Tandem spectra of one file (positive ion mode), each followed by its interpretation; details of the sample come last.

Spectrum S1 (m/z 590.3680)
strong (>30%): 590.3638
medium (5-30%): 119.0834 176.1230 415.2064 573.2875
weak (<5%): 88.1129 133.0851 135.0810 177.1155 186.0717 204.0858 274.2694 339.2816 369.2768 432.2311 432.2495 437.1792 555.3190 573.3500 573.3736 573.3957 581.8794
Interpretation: Low-mass fragments fit 135.0810 C9H11O+, 88.1129 C5H14N+. RT 40 s.

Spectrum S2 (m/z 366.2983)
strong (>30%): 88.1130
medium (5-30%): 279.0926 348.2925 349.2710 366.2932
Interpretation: Formula candidates: C22H40NO3+ (score 0.89, explains 51%). Under C22H40NO3+: peaks explained: 349.2710 C22H37O3+, 88.1130 C5H14N+. RT 61 s.

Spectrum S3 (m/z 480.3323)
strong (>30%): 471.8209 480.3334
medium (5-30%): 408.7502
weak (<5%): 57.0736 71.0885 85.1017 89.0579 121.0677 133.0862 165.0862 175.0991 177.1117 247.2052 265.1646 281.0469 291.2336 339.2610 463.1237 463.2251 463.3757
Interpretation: Low-mass fragments fit 133.0862 C6H13O3+, 85.1017 C6H13+. Possible markers: 133.0862 (polyethylene glycol unit). RT 64 s.

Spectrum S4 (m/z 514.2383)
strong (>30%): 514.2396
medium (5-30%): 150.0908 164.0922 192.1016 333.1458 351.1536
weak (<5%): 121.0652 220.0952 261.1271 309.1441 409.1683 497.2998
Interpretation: [M+H]+ of C24H31N7O6, probably N-Acetylpuromycin, COc1ccc(CC(NC(C)=O)C(=O)NC2C(CO)OC(n3cnc4c(N(C)C)ncnc43)C2O)cc1. Confidence 0.77. RT 25 s.
Ranked candidates for C24H31N7O6 [M+H]+: 0.77 N-Acetylpuromycin, COc1ccc(CC(NC(C)=O)C(=O)NC2C(CO)OC(n3cnc4c(N(C)C)ncnc43)C2O)cc1 | 0.23 none of these
Peak assignments: 514.2396 precursor | 261.1271 C19H17O+ | 192.1016 C11H14NO2+ | 150.0908 C9H12NO+ | 121.0652 C8H9O+ methoxybenzyl

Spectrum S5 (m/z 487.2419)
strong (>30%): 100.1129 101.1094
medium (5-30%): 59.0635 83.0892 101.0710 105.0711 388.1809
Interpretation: Low-mass fragments fit 101.0710 C4H9N2O+, 100.1129 C6H14N+. RT 33 s.

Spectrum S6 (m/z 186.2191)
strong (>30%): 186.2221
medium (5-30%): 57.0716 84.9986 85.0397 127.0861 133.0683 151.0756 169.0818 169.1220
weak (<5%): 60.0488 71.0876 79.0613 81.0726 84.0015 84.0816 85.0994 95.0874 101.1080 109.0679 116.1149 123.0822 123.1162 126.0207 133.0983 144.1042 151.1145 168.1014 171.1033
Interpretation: Unknown. RT 50 s.

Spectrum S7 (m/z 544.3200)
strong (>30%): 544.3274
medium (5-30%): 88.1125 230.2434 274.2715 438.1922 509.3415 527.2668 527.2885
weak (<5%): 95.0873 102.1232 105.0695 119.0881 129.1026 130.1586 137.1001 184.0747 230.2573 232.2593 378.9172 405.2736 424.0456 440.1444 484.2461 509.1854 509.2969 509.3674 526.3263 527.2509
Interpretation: Low-mass fragments fit 130.1586 C8H20N+, 129.1026 C6H13N2O+, 105.0695 C8H9+, 88.1125 C5H14N+. RT 46 s.

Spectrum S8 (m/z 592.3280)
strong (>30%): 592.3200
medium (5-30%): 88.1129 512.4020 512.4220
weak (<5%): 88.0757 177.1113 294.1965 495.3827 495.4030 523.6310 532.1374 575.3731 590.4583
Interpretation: Low-mass fragments fit 88.1129 C5H14N+, 88.0757 C4H10NO+. RT 57 s.

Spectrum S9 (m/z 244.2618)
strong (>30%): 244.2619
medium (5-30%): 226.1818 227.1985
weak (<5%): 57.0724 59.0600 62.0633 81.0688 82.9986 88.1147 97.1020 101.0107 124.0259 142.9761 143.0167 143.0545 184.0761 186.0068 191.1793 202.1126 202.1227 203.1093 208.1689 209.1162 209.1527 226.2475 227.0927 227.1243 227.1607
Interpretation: Unassigned. RT 57 s.

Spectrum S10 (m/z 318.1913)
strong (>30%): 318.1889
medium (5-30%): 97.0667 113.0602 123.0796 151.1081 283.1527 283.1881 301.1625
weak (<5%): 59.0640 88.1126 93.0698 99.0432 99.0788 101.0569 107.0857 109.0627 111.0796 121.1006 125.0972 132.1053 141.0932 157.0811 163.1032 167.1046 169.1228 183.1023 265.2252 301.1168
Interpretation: Tentative composition C15H28NO6+. The call may need more than this one scan. RT 29 s.

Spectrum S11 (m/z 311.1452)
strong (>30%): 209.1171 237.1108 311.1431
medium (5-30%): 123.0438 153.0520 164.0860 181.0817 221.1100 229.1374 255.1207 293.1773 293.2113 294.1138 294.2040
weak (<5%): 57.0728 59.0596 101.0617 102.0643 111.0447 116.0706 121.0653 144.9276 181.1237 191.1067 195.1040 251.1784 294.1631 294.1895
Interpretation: Low-mass fragments fit 116.0706 C5H10NO2+, 111.0447 C6H7O2+, 59.0596 C2H7N2+. RT 27 s.

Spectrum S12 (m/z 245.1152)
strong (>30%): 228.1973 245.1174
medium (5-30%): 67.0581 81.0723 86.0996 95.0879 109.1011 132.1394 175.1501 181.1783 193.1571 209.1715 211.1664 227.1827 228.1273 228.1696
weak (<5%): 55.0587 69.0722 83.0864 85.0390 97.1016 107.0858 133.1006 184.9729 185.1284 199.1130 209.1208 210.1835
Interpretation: Low-mass fragments fit 133.1006 C10H13+, 109.1011 C8H13+, 85.0390 C3H5N2O+, 83.0864 C6H11+. RT 27 s.

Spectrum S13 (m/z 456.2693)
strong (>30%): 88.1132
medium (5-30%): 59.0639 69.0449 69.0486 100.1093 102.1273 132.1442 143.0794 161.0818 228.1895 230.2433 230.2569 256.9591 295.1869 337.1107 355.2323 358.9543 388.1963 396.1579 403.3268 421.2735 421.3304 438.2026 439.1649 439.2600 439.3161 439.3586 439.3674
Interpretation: Low-mass fragments fit 102.1273 C6H16N+, 69.0449 C3H5N2+. RT 46 s.

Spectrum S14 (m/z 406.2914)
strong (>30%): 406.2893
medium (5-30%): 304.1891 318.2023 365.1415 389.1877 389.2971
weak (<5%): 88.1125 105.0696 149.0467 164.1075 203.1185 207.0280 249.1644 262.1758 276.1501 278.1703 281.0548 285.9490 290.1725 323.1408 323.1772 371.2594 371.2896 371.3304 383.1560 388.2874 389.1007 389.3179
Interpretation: Low-mass fragments fit 164.1075 C10H14NO+, 105.0696 C8H9+, 88.1125 C5H14N+. RT 61 s.

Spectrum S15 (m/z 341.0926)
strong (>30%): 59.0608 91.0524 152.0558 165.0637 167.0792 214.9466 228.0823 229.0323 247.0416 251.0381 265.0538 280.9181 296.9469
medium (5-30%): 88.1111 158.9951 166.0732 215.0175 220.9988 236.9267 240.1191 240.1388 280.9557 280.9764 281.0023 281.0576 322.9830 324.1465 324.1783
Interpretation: Tentative composition C19H18O4P+. RT 13 s.

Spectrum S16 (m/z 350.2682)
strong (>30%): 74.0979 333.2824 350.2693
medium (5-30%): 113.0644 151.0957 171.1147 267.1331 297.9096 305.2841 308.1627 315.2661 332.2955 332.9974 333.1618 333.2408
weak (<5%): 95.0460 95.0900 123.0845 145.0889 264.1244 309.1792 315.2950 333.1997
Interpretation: Ion formula C21H36NO3+; adduct and structure open. RT 55 s.

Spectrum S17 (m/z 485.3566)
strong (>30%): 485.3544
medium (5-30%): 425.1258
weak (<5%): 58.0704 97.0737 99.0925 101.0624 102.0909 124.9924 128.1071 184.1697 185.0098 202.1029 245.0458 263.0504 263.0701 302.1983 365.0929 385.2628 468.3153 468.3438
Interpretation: Low-mass fragments fit 128.1071 C7H14NO+, 99.0925 C5H11N2+. RT 31 s.

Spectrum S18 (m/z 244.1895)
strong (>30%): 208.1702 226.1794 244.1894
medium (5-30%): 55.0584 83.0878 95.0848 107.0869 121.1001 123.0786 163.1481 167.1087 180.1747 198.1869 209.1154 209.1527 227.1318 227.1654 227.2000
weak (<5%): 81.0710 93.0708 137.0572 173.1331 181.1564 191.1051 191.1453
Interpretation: Precursor loses H2O to 226.1794, H2O + NH3 to 209.1527, CH2O2 + H2O to 180.1747. Formula candidates: C13H26NO3+ (score 0.96, explains 50%). The first would be C13H25NO3 as [M+H]+. Under C13H26NO3+: fragments: 226.1794 C13H24NO2+, 209.1527 C13H21O2+, 208.1702 C13H22NO+, 180.1747 C12H22N+, 173.1331 C13H17+, 163.1481 C12H19+, 121.1001 C9H13+, 95.0848 C7H11+. RT 26 s.

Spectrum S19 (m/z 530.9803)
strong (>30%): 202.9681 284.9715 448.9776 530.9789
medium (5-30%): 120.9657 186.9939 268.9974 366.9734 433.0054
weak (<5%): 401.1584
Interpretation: Reads as inorganic or metal-containing ion. Confidence 0.80. RT 23 s.

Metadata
Source: Homo sapiens
Material: cultured cells
Strain: GSC 8-11
Genotype: ACADM knockdown (shACADM6)
Title: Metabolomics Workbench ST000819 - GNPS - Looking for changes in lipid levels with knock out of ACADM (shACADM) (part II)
Keywords: Metabolomics Workbench, ST000819, MS analysis
